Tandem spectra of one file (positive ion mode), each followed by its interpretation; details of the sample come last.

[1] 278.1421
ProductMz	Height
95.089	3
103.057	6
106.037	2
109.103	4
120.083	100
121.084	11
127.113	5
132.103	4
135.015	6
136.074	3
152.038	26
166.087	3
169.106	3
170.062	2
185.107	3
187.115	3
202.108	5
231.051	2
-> The ion is C12H24NO4S+. This scan alone may not settle the call. RT 2.8 min.

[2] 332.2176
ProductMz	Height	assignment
116.109	7
120.059	13
123.117	11	C9H15+
128.105	16
136.077	7	C8H10NO+ (C7H20N2O4 lost)
142.123	8	C8H16NO+ (C7H14N2O4 lost)
157.074	7
166.061	7	C7H8N3O2+ (C8H22O3 lost)
173.128	100	C8H17N2O2+ (C7H13NO3 lost)
174.129	14
175.089	7
185.072	7
200.086	11
225.099	11
237.040	7
237.134	8
267.179	7
270.158	7
-> Tentative composition C15H30N3O5+. Confidence 0.60. RT 2.9 min.
Possible structures for C15H29N3O5 [M+H]+ (probability): Ser-Leu-Leu, CC(C)CC(NC(=O)C(CC(C)C)NC(=O)C(N)CO)C(=O)O, p=0.15; Thr-Val-Leu, CC(C)CC(NC(=O)C(NC(=O)C(N)C(C)O)C(C)C)C(=O)O, p=0.13; Ser-Ile-Leu, CCC(C)C(NC(=O)C(N)CO)C(=O)NC(CC(C)C)C(=O)O, p=0.06; Ser-Ile-Ile, CCC(C)C(NC(=O)C(NC(=O)C(N)CO)C(C)CC)C(=O)O, p=0.05; something else, p=0.61

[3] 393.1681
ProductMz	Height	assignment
120.997	9	C3H5O3S+
130.051	100	C5H8NO3+
131.054	5
136.077	5
138.023	15	C3H8NO3S+
153.066	7	C7H9N2O2+
154.052	22
159.082	5	C11H11O+
171.077	6	C7H11N2O3+
179.070	5	C10H11O3+
186.022	5	C7H8NO3S+
199.071	8	C8H11N2O4+ (C8H18O3S lost)
200.056	10	C8H10NO5+ (C8H19NO2S lost)
217.082	25	C8H13N2O5+ (C8H16O2S lost)
267.066	5	C8H15N2O6S+ (C8H14O lost)
318.135	6
374.200	4
391.225	6
-> Ion C16H29N2O7S+, likely [M+H]+ of C16H28N2O7S; structure open. Confidence 0.85. RT 2.8 min.

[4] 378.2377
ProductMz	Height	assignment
116.073	5
120.083	22
128.104	5
130.067	5	C9H8N+
142.123	100	C8H16NO+
143.127	11
178.050	35	C9H8NO3+
179.031	6
187.100	5
220.099	36
221.099	7
243.092	6
277.158	6
360.229	5	C20H30N3O3+ (H2O lost)
361.222	8
376.185	5
376.226	7
378.243	32	C20H32N3O4+ precursor
-> Tentative composition C20H32N3O4+. This scan alone may not settle the call. Confidence 0.82. RT 2.8 min.

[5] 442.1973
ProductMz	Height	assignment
178.050	41	C9H8NO3+
179.054	4
206.082	100	C11H12NO3+
207.085	13
220.098	16	C12H14NO3+
221.102	4
301.119	4	C16H17N2O4+ (C7H11NO2 lost)
383.162	3
422.174	3
423.169	2
440.180	4
442.196	16	C23H28N3O6+ precursor
-> Tentative composition C23H28N3O6+. Confidence 0.79. RT 2.6 min.

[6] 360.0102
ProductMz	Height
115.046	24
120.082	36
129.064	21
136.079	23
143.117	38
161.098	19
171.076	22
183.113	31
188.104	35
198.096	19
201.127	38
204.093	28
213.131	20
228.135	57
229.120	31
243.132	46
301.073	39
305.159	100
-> Small ions: 120.082 C8H10N+. RT 2.5 min.

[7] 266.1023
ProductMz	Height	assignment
120.083	4
123.046	5
129.102	8
151.040	6	C8H7O3+ (C5H9NO2 lost)
165.019	4	C8H5O4+ (C5H11NO lost)
175.081	3
175.118	3
176.074	5
178.051	50	C9H8NO3+ (C4H8O2 lost)
179.058	4
192.067	12	C10H10NO3+ (C3H6O2 lost)
203.072	4
204.065	100	C11H10NO3+ (C2H6O2 lost)
205.068	9
206.072	4
220.095	11
221.100	3
248.092	13	C13H14NO4+ (H2O lost)
-> Tentatively Meyeroguilline A, O=C(O)CCCCN1Cc2c(O)cc(O)cc2C1=O (C13H15NO5, [M+H]+). Confidence 0.64. RT 2.6 min.
Possible structures for C13H15NO5 [M+H]+ (probability): Meyeroguilline A, O=C(O)CCCCN1Cc2c(O)cc(O)cc2C1=O, p=0.64; something else, p=0.36

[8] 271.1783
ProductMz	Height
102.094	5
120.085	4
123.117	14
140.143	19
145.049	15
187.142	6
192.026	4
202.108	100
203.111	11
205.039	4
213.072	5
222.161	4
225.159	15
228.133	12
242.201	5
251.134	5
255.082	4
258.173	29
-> Small ions: 140.143 C9H18N+, 123.117 C9H15+. RT 2.6 min.

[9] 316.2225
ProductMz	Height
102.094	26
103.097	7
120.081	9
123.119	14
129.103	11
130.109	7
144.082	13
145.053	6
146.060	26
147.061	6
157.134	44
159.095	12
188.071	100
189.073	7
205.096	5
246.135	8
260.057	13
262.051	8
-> Tentative composition C15H30N3O4+. The call may need more than this one scan. Much of the strong signal is not assigned to this ion. RT 2.9 min.

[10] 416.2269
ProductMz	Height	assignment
101.026	3
102.094	4
115.039	3
123.117	14	C9H15+
145.051	25	C6H9O4+
159.065	11	C7H11O4+
159.112	7
162.078	3
173.130	6
187.108	4
187.145	3
200.091	4
202.108	100	C9H16NO4+
203.111	14
216.124	43	C10H18NO4+
217.130	3
228.125	4	C11H18NO4+ (C9H16O4 lost)
416.227	9	C20H34NO8+ precursor
-> Ion C20H34NO8+, likely [M+H]+ of C20H33NO8; structure open. This scan alone may not settle the call. Confidence 0.92. RT 2.9 min.
Possible structures for C20H33NO8 [M+H]+ (probability): COC(=O)CCC(=O)OCCN1C(C)(C)CC(OC(=O)CCC(=O)O)CC1(C)C (in silico), p=0.16; something else, p=0.84

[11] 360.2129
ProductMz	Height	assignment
110.077	4
113.111	8
120.081	6	C8H10N+
132.100	4
138.090	5
141.103	24	C7H13N2O+
155.120	8
156.103	32	C8H14NO2+
166.088	12
183.113	17	C9H15N2O2+ (C7H15NO4 lost)
184.098	6	C9H14NO3+ (C7H16N2O3 lost)
187.110	3
200.142	21
201.124	100	C9H17N2O3+ (C7H13NO3 lost)
202.126	5
213.120	4
228.140	5	C15H18NO+ (CH12N2O5 lost)
229.118	5	C10H17N2O4+ (C6H13NO2 lost)
-> Ion C16H30N3O6+, likely [M+H]+ of C16H29N3O6; structure open. Confidence 0.73. RT 2.9 min.

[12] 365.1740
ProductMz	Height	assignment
105.074	14	C5H13S+
109.097	18
116.019	57
120.084	27	C5H14NS+
121.087	20	C5H13O3+
133.104	20
136.077	16	C8H10NO+
144.011	53	C5H6NO2S+
151.114	28
162.022	100	C5H8NO3S+
169.124	30
173.129	18	C8H17N2O2+ (C7H12O4S lost)
180.102	15	C10H14NO2+ (C5H15NO4S lost)
204.125	14	C9H18NO4+ (C6H11NO2S lost)
227.106	22	C7H19N2O4S+ (C8H10O2 lost)
228.064	16
244.137	14	C12H22NO2S+ (C3H7NO4 lost)
256.063	15
-> Tentative composition C15H29N2O6S+. This scan alone may not settle the call. Confidence 0.72. RT 2.8 min.

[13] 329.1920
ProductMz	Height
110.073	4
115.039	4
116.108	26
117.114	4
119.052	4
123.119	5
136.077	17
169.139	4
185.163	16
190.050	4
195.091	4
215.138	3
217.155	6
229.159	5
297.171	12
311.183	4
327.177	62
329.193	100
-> Small ions: 136.077 C8H10NO+, 116.108 C6H14NO+, 115.039 C5H7O3+. RT 2.6 min.

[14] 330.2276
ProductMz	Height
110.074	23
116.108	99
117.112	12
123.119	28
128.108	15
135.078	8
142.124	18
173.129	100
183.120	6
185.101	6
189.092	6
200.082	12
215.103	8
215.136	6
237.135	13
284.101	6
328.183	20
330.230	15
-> The ion is C17H32NO5+. This scan alone may not settle the call. Much of the strong signal is not assigned to this ion. RT 2.8 min.

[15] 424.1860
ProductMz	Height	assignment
144.068	1
151.042	3
178.050	30	C9H8NO3+
179.053	3
204.090	5	C11H12N2O2+•
205.097	6	C11H13N2O2+
220.097	37	C12H14NO3+
221.099	4
424.186	100	C23H26N3O5+ precursor
-> Ion C23H26N3O5+, likely [M+H]+ of C23H25N3O5; structure open. Confidence 0.82. RT 2.9 min.

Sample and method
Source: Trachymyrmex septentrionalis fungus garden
Instrument: maXis
Run details: material: fungus garden; method: C18 reversed phase, ESI positive, maXis Q-TOF; extract: dichloromethane:methanol 2:1
Project: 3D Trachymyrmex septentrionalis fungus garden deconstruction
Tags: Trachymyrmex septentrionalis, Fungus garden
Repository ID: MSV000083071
